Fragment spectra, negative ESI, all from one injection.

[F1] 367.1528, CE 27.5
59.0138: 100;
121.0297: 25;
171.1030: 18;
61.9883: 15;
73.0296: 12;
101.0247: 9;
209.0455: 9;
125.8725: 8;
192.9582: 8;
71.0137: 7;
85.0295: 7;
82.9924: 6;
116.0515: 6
Small ions: 171.1030 C9H15O3-, 101.0247 C4H5O3-, 85.0295 C4H5O2-, 73.0296 C3H5O2-, 71.0137 C3H3O2-, 59.0138 C2H3O2-.

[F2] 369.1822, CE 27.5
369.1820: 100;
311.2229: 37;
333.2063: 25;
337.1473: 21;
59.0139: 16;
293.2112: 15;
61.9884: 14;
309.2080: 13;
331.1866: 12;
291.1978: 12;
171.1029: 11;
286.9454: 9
Best ion formula, uncertain: C21H25N2O4-.

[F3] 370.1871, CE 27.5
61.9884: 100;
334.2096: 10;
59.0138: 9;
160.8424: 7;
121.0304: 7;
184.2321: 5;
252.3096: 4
Tentative formulas, best first: C18H28NO7- 0.59. Assuming C18H28NO7-: assigned ions: 121.0304 C7H5O2-, 59.0138 C2H3O2-.

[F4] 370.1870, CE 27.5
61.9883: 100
Best ion formula, uncertain: C18H28NO7-. (p = 0.50).

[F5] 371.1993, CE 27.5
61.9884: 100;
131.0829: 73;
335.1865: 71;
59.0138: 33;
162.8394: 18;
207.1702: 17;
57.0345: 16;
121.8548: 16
Small ions: 131.0829 C5H11N2O2-, 59.0138 C2H3O2-, 57.0345 C3H5O-.

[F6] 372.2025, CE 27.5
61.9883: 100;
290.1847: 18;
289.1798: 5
Best ion formula, uncertain: C18H30NO7-. (p = 0.85).

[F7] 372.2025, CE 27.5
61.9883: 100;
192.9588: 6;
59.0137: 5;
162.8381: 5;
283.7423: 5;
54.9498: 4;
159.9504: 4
Best ion formula, uncertain: C18H30NO7-. (p = 0.78).
Peaks: 59.0137 C2H3O2-

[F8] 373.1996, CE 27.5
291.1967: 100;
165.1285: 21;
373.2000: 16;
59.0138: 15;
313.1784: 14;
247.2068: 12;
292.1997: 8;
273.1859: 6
Losses from the precursor: C2H4O2 to 313.1784. Small ions: 165.1285 C11H17O-, 59.0138 C2H3O2-.

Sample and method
Species named by the depositors: Sagittaria trifolia
Mass spectrometer: Q Exactive
Title: Reference metabolome of Sagittaria trifolia, several tissues, redundant spectra removed
